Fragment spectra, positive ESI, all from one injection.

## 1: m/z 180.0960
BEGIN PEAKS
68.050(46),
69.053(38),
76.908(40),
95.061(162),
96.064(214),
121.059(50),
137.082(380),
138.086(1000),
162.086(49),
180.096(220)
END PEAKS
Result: Ion formula C8H11N4O+; adduct and structure open. What was isolated is the M+1 isotope of that ion. It comes off at 623 s.

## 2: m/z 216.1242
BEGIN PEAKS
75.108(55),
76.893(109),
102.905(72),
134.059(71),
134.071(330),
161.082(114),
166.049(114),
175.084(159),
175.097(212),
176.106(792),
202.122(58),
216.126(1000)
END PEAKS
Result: Ion formula probably C11H14N5+. This ion alone may not settle the call. It comes off at 617 s.

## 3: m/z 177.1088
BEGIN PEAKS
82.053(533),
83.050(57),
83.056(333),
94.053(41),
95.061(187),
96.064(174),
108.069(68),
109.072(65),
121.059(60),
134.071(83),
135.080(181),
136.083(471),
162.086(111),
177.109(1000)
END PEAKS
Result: Unassigned. It comes off at 622 s.

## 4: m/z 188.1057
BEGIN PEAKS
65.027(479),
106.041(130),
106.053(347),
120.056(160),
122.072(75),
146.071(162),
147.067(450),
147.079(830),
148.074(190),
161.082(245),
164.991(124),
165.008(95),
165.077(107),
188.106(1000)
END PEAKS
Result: Fragments with one fitting formula: 147.067 C7H7N4+, 146.071 C8H8N3+. It comes off at 616 s.

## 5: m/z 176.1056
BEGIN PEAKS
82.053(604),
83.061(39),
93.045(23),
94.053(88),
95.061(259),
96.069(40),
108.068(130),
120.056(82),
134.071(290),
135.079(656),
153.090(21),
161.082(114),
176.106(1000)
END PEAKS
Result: Fragments with one fitting formula: 134.071 C7H8N3+, 120.056 C6H6N3+. It comes off at 638 s.

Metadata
Acquired on: Q Exactive
Study design: Pilot study of an anti-inflammatory diet in patients with active rheumatoid arthritis. Plasma and fecal samples were collected from each patient at three time points (T1, T2, T3) during the diet. Food items and blanks were also run.
Run type: blank
Method: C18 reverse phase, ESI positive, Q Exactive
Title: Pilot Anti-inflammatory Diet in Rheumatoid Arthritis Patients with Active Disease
Tags: rheumatoid arthritis, diet
Repository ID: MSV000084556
